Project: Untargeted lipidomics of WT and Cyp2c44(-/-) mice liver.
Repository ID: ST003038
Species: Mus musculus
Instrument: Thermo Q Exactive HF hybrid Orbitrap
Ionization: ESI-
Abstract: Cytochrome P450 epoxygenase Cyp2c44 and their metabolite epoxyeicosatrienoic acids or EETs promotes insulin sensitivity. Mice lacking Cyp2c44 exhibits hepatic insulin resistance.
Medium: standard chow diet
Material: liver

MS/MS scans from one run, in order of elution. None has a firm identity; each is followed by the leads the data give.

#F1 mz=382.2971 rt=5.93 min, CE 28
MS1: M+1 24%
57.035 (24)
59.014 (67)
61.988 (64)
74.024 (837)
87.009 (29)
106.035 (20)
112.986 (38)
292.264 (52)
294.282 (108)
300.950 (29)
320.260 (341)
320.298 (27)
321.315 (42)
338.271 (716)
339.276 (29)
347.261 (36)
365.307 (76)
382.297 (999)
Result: Likely the lipid FA 18:1 amide of threonine (C22H41NO4, [M-H]-). Confidence 0.78.
Fragment ions: m/z 59.014 C2H3O2-; m/z 74.024 C2H4NO2-; m/z 292.264 C19H34NO- (loss of C3H6O3); m/z 320.260 C20H34NO2- (loss of C2H6O2); m/z 338.271 C20H36NO3- (loss of C2H4O); m/z 382.297 C22H40NO4- (precursor)

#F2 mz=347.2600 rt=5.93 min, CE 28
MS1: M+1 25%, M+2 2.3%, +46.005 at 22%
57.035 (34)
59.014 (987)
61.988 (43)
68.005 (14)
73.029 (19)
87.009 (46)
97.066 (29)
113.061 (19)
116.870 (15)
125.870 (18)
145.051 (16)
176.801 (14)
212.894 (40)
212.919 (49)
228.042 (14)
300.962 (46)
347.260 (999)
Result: Tentative composition C22H35O3-. Confidence 0.58.
Fragment ions: m/z 59.014 C2H3O2-; m/z 87.009 C3H3O3-; m/z 347.260 C22H35O3- (precursor)

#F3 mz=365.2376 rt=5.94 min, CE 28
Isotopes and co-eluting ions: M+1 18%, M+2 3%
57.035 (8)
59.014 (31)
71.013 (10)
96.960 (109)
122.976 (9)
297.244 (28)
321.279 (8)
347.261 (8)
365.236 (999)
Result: Candidate ion formulas, none certain: C18H37O5S-, score 0.89. The first would be C18H38O5S as [M-H]-. If C18H37O5S-: fragment formulas: 297.244 C18H33O3-, 122.976 C2H3O4S-, 96.960 HO4S-, 59.014 C2H3O2-, 57.035 C3H5O-.

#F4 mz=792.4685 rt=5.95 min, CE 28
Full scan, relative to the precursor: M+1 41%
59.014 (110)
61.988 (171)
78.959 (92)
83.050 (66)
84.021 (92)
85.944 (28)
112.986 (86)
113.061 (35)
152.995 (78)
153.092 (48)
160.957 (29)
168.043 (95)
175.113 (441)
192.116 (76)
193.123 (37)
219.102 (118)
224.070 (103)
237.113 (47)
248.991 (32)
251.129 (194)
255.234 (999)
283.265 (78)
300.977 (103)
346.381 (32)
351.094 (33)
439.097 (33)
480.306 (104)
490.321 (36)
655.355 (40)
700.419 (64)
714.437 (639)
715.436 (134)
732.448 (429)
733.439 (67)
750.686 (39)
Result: Neutral losses: C2H4O2 to 732.448. By mass alone: 59.014 C2H3O2-.

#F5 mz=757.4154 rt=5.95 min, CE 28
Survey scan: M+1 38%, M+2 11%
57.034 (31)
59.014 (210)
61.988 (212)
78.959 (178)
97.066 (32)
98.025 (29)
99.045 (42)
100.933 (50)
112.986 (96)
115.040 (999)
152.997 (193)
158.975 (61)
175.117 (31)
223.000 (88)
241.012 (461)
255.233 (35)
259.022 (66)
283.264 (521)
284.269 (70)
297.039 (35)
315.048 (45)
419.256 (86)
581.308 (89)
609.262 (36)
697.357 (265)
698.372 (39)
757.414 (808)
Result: Tentative composition C35H66O15P-. Confidence 0.59.
Fragment ions: m/z 59.014 C2H3O2-; m/z 78.959 O3P-; m/z 99.045 C5H7O2-; m/z 115.040 C5H7O3-; m/z 152.997 C3H6O5P-; m/z 241.012 C6H10O8P-; m/z 283.264 C18H35O2-; m/z 315.048 C9H16O10P-; m/z 419.256 C21H40O6P-; m/z 697.357 C32H58O14P- (loss of C3H8O); m/z 757.414 C35H66O15P- (precursor)

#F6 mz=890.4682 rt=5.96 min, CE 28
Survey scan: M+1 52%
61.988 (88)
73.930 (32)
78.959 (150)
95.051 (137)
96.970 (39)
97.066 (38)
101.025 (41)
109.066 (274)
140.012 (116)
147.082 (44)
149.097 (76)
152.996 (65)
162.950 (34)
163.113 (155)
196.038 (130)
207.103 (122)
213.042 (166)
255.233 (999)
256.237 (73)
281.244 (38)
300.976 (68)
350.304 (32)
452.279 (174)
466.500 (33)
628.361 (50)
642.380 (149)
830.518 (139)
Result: By mass alone: 163.113 C11H15O-, 149.097 C10H13O-, 109.066 C7H9O-, 95.051 C6H7O-.

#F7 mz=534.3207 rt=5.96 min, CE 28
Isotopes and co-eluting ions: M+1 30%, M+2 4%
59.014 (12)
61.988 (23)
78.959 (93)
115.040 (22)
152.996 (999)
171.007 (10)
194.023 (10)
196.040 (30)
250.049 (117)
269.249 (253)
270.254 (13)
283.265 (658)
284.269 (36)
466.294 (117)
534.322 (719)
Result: Likely the lipid PE 21:1 (C26H50NO8P, [M-H]-). Confidence 0.76.
Fragment ions: m/z 78.959 O3P-; m/z 152.996 C3H6O5P-; m/z 250.049 C8H13NO6P-; m/z 269.249 C17H33O2-; m/z 283.265 C18H35O2-; m/z 466.294 C22H45NO7P- (loss of C4H4O); m/z 534.322 C26H49NO8P- (precursor)

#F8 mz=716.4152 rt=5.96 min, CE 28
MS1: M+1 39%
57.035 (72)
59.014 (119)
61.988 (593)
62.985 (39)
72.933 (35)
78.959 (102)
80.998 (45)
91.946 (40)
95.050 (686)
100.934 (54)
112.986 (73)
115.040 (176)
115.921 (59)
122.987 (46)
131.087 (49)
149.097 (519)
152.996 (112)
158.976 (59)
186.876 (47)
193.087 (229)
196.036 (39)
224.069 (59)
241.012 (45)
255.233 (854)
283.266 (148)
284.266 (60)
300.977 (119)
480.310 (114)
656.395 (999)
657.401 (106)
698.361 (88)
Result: Tentative composition C34H64NNaO11P-. Another ion of the same compound would help confirm this. Confidence 0.75.
Fragment ions: m/z 57.035 C3H5O-; m/z 59.014 C2H3O2-; m/z 78.959 O3P-; m/z 80.998 C4HO2-; m/z 95.050 C6H7O-; m/z 112.986 C2H2NaO4-; m/z 115.040 C5H7O3-; m/z 131.087 C10H11-; m/z 149.097 C10H13O-; m/z 193.087 C11H13O3-; m/z 255.233 C16H31O2-; m/z 283.266 C18H35O2-; m/z 480.310 C23H47NO7P-

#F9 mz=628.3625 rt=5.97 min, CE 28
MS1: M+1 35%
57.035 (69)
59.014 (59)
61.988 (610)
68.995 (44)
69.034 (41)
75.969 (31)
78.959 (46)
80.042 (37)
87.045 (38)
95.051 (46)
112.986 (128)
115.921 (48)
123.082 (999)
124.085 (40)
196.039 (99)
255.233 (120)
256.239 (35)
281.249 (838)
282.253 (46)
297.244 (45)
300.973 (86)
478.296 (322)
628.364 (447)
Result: By mass alone: 123.082 C8H11O-, 59.014 C2H3O2-, 57.035 C3H5O-.

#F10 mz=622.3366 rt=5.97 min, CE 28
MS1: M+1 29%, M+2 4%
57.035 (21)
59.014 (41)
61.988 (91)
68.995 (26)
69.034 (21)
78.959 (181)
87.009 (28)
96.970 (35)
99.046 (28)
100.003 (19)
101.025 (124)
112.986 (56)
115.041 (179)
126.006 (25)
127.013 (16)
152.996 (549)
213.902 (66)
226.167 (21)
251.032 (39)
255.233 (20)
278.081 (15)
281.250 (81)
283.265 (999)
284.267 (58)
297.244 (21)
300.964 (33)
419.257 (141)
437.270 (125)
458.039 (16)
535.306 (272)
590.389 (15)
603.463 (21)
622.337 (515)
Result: Tentatively the lipid PS 23:1;O (C29H54NO11P, [M-H]-). Confidence 0.89.
Fragment ions: m/z 59.014 C2H3O2-; m/z 78.959 O3P-; m/z 101.025 C4H5O3-; m/z 115.041 C5H7O3-; m/z 152.996 C3H6O5P-; m/z 281.250 C18H33O2-; m/z 283.265 C18H35O2-; m/z 419.257 C21H40O6P-; m/z 535.306 C26H48O9P- (loss of C3H5NO2); m/z 622.337 C29H53NO11P- (precursor)

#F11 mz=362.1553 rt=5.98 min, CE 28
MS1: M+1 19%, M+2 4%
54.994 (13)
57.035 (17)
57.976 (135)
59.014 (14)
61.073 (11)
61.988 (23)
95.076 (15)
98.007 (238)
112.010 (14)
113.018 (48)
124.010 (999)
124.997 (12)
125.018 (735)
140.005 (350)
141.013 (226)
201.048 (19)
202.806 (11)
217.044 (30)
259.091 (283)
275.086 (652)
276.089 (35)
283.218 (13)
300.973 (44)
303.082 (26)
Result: Candidate ion formulas, none certain: C18H24N3O3S-, score 0.73. The first would be C18H25N3O3S as [M-H]-. If C18H24N3O3S-: main product ions: 275.086 C14H15N2O2S-, 259.091 C14H15N2OS-, 141.013 C5H5N2OS-, 125.018 C5H5N2S-, 113.018 C4H5N2S-, 98.007 C4H4NS-, 57.976 CNS-.

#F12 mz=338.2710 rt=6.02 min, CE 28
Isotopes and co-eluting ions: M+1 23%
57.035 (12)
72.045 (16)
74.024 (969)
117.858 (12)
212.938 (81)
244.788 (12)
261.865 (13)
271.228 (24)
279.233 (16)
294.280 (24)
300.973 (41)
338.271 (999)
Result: Ion C20H36NO3-, likely [M-H]- of C20H37NO3; structure open. Class: Carboxylic acids and derivatives. Confidence 0.97.
Fragment ions: m/z 74.024 C2H4NO2-; m/z 338.271 C20H36NO3- (precursor)

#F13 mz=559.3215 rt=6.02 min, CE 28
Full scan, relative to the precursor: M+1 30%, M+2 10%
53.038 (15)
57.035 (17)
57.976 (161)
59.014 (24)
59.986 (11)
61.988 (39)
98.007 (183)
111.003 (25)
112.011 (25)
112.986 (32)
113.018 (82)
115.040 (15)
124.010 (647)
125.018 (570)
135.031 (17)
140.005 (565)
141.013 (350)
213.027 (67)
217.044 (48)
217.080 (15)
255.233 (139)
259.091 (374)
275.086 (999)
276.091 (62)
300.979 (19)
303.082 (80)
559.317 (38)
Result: Candidate ion formulas, none certain: C31H47N2O5S-, score 0.67. The first would be C31H48N2O5S as [M-H]-. If C31H47N2O5S-: assigned ions: 259.091 C14H15N2OS-, 255.233 C16H31O2-, 217.044 C11H9N2OS-, 141.013 C5H5N2OS-, 125.018 C5H5N2S-, 113.018 C4H5N2S-, 98.007 C4H4NS-, 57.976 CNS-.

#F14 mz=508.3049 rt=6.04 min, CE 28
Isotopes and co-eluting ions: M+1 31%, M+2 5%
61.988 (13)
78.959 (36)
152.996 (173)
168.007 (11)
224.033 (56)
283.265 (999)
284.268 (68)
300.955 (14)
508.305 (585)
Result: Ion C29H43NNaO5-, likely [M-H+HCOONa]- of C28H43NO3; structure open. Another ion of the same compound would help confirm this. Confidence 0.87.
Fragment ions: m/z 224.033 C11H7NNaO3-; m/z 283.265 C18H35O2-; m/z 508.305 C29H43NNaO5- (precursor)

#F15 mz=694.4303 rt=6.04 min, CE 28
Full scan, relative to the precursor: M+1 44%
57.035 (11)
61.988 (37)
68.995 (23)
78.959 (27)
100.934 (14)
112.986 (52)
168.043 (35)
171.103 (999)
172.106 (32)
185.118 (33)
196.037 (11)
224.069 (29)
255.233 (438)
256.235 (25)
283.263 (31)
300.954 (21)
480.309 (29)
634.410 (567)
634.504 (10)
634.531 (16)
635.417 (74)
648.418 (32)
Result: Tentatively the lipid PC 25:1;O (C33H64NO9P, [M+HCOO]-). Confidence 0.57.
Fragment ions: m/z 171.103 C9H15O3-; m/z 255.233 C16H31O2-; m/z 634.410 C32H61NO9P- (loss of C2H4O2)
